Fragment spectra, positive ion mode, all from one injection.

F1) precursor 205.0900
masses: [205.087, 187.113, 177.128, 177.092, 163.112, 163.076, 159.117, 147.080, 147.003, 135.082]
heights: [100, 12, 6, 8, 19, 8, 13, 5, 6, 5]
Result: Unassigned. Elutes at 2.0 min.

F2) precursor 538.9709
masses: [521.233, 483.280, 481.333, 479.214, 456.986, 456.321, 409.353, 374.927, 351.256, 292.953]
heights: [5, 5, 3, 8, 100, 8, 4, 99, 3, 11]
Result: Reads as inorganic or metal-containing ion. This scan alone may not settle the call. Elutes at 2.9 min.

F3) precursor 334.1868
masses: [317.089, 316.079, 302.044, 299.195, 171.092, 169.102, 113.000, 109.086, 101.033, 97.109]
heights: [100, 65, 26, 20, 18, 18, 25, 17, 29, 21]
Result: By mass alone: 169.102 C13H13+, 101.033 C3H5N2O2+. Elutes at 2.2 min.

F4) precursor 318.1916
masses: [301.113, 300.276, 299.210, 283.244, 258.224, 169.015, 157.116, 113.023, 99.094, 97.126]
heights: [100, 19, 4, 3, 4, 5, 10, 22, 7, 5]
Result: The ion is C15H28NO6+. This scan alone may not settle the call. Much of the strong signal is not assigned to this ion. Elutes at 3.5 min.

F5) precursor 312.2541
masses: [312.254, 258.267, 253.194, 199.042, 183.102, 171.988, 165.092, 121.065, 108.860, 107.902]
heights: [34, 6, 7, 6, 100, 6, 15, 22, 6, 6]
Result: [M+NH4]+ of C18H30O3; a weak lead is NP-40, CC(C)(C)CC(C)(C)c1ccc(OCCOCCO)cc1 or something close to it. Elutes at 3.9 min.
Peak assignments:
  m/z 121.065 C8H9O+ (loss of C10H25NO2)
  m/z 165.092 C10H13O2+ (loss of C8H21NO)
  m/z 183.102 C10H15O3+ (loss of C8H19N)
  m/z 312.254 C18H34NO3+ precursor
Structure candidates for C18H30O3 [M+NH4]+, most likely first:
  NP-40, CC(C)(C)CC(C)(C)c1ccc(OCCOCCO)cc1 (0.43)
  something else (0.57)

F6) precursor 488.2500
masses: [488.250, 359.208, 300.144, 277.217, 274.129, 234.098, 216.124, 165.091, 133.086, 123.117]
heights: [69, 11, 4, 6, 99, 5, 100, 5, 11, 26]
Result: Tentative composition C23H38NO10+. Elutes at 3.6 min.
Peak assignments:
  m/z 123.117 C9H15+
  m/z 133.086 C6H13O3+
  m/z 165.091 C10H13O2+
  m/z 216.124 C10H18NO4+
  m/z 234.098 C9H16NO6+
  m/z 274.129 C12H20NO6+
  m/z 277.217 C18H29O2+
  m/z 300.144 C14H22NO6+ (loss of C9H16O4)
  m/z 359.208 C18H31O7+ (loss of C5H7NO3)
  m/z 488.250 C23H38NO10+ precursor

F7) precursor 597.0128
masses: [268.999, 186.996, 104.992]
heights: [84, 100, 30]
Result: Probably not a sample metabolite as such: salt cluster ion, C14H21O14Na8+. Elutes at 2.5 min.

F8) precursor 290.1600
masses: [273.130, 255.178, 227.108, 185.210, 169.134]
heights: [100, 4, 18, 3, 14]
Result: The ion is C13H24NO6+. This scan alone may not settle the call. Elutes at 0.6 min.

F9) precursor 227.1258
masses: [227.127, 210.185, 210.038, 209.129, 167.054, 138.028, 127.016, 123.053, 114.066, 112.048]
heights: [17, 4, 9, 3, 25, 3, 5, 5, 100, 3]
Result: Tentative composition C8H15N6O2+. Another ion of the same compound would help confirm this. Elutes at 2.4 min.
Peak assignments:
  m/z 114.066 C4H8N3O+ (loss of C4H7N3O)
  m/z 227.127 C8H15N6O2+ precursor

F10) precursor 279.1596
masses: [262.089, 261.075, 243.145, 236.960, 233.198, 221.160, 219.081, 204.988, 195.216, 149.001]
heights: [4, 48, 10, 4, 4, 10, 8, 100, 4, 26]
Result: The ion is C16H23O4+. This scan alone may not settle the call. Much of the strong signal is not assigned to this ion. Elutes at 0.7 min.

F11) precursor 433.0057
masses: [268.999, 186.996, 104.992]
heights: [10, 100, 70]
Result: Probably not a sample metabolite as such: salt cluster ion, C10H15O10Na6+. Elutes at 2.5 min.

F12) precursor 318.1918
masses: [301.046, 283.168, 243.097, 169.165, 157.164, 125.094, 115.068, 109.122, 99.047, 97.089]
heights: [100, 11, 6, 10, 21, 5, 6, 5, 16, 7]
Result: The ion is C15H28NO6+. This scan alone may not settle the call. Much of the strong signal is not assigned to this ion. Elutes at 2.0 min.

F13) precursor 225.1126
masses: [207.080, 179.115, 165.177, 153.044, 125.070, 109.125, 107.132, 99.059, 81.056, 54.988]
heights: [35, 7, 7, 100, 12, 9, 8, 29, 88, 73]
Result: Tentative composition C12H17O4+. This scan alone may not settle the call. Much of the strong signal is not assigned to this ion. Elutes at 3.6 min.

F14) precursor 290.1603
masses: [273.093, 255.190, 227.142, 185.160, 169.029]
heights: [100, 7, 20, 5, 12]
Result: The ion is C13H24NO6+. This scan alone may not settle the call. Much of the strong signal is not assigned to this ion. Elutes at 2.1 min.

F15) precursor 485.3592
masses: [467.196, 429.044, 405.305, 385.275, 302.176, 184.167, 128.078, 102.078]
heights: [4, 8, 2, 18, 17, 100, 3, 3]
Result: Tentative composition C26H49N2O6+. This scan alone may not settle the call. Much of the strong signal is not assigned to this ion. Elutes at 3.5 min.

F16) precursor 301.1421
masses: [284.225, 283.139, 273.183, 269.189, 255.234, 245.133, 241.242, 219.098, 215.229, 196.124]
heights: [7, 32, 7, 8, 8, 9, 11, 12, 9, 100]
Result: Tentative composition C16H22NaO4+. This scan alone may not settle the call. Elutes at 2.9 min.
Peak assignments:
  m/z 219.098 C11H16NaO3+ (loss of C5H6O)
Structure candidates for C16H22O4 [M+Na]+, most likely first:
  Dibutyl phthalate, CCCCOC(=O)c1ccccc1C(=O)OCCCC (0.24)
  Diisobutyl phthalate, CC(C)COC(=O)c1ccccc1C(=O)OCC(C)C (0.03)
  something else (0.73)

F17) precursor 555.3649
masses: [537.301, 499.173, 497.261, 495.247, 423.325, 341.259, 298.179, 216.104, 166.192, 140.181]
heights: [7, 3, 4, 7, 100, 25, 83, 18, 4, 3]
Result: C29H51N2O8+; most likely C29H50N2O8 as [M+H]+. No structure assigned. This scan alone may not settle the call. Elutes at 3.5 min.
Peak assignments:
  m/z 216.104 C13H14NO2+
  m/z 298.179 C19H24NO2+
  m/z 423.325 C24H43N2O4+ (loss of C5H8O4)

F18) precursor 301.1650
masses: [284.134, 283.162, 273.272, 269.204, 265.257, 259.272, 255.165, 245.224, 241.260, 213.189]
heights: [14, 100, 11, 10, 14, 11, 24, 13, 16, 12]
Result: Tentative composition C15H25O6+. Another ion of the same compound would help confirm this. Elutes at 3.5 min.

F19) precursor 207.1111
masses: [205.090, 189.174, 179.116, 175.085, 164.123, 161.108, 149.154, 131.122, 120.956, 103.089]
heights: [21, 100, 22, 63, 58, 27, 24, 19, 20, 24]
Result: Losses from the precursor: CO to 179.116, CH4O to 175.085. Elutes at 2.6 min.

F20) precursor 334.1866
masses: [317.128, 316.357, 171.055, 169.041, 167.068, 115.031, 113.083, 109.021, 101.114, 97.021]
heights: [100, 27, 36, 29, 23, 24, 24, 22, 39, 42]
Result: Tentative composition C15H28NO7+. This scan alone may not settle the call. Much of the strong signal is not assigned to this ion. Elutes at 1.3 min.

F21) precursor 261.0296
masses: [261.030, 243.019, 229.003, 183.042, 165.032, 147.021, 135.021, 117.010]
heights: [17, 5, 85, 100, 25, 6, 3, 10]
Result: Reads as metal adduct ion. Elutes at 2.3 min.

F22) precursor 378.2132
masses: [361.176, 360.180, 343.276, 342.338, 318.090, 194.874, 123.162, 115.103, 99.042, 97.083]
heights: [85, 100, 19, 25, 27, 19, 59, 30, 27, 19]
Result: Tentative composition C17H32NO8+. This scan alone may not settle the call. Elutes at 2.0 min.

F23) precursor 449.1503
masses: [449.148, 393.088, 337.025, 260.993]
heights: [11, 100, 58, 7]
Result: Candidate ion formulas, none certain: C20H25N4O6S+ 0.10. Losses from the precursor: C4H8 to 393.088. Elutes at 2.9 min.

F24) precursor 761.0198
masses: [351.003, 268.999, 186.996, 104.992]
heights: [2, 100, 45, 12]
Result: Probably not a sample metabolite as such: salt cluster ion, C18H27O18Na10+. Elutes at 2.7 min.

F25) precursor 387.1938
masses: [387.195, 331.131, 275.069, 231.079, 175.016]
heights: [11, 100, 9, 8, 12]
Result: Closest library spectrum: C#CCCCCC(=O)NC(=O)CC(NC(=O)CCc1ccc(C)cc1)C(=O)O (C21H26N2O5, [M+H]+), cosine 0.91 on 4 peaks; too weak to name it. Candidate ion formulas, none certain: C19H32O6P+ 0.29; C18H31N2O5S+ 0.10. Losses from the precursor: C4H8 to 331.131. Elutes at 3.9 min.

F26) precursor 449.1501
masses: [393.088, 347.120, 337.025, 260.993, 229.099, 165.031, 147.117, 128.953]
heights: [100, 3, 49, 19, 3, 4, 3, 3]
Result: Candidate ion formulas, none certain: C16H25N4O11+ 0.10. Losses from the precursor: C4H8 to 393.088. Elutes at 3.2 min.

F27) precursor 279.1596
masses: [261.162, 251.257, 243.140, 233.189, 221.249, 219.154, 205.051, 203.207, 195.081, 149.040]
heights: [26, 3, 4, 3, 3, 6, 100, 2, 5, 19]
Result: The ion is C16H23O4+. This scan alone may not settle the call. Much of the strong signal is not assigned to this ion. Elutes at 3.7 min.

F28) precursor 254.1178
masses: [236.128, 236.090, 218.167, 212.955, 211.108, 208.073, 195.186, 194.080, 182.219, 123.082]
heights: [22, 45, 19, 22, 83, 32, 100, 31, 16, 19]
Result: Tentative composition C16H16NO2+. This scan alone may not settle the call. Elutes at 2.2 min.

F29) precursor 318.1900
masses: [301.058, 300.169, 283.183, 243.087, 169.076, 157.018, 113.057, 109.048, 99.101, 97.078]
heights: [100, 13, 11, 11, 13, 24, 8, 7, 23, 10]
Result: The ion is C15H28NO6+. This scan alone may not settle the call. Much of the strong signal is not assigned to this ion. Elutes at 1.4 min.

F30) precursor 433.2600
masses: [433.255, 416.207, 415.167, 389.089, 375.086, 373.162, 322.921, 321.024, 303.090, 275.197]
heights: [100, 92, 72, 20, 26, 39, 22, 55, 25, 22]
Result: Tentative composition C25H37O6+. This scan alone may not settle the call. Much of the strong signal is not assigned to this ion. Elutes at 1.6 min.

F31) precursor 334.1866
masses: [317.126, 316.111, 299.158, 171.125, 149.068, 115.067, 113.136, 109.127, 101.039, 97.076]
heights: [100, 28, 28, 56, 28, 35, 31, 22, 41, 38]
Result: By mass alone: 101.039 C8H5+. Elutes at 0.5 min.

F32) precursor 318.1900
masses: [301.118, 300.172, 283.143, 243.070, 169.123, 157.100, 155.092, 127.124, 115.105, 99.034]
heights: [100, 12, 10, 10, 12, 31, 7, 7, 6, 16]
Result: The ion is C15H28NO6+. This scan alone may not settle the call. Much of the strong signal is not assigned to this ion. Elutes at 1.0 min.

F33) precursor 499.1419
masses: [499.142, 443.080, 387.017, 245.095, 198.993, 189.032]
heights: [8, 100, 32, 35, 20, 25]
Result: Candidate ion formulas, none certain: C15H32O16P+ 0.08. Losses from the precursor: C4H8 to 443.080. Elutes at 3.5 min.

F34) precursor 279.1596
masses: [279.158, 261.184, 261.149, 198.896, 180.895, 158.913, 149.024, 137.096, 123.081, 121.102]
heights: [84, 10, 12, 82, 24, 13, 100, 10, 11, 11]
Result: C16H23O4+; most likely C16H22O4 as [M+H]+. No structure assigned. Likely class: Benzene and substituted derivatives. Elutes at 2.1 min.
Peak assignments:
  m/z 121.102 C9H13+ (loss of C7H10O4)
  m/z 123.081 C8H11O+ (loss of C8H12O3)
  m/z 137.096 C9H13O+ (loss of C7H10O3)
  m/z 149.024 C8H5O3+ (loss of C8H18O)
  m/z 261.149 C16H21O3+ (loss of H2O)
  m/z 279.158 C16H23O4+ precursor

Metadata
Species: Homo sapiens
Acquired on: LTQ Velos ETD
Sample metadata: method: lipidomics LC-MS/MS positive mode; material: cerebrospinal fluid; clinical group: reference population (no known metabolic disease)
Title: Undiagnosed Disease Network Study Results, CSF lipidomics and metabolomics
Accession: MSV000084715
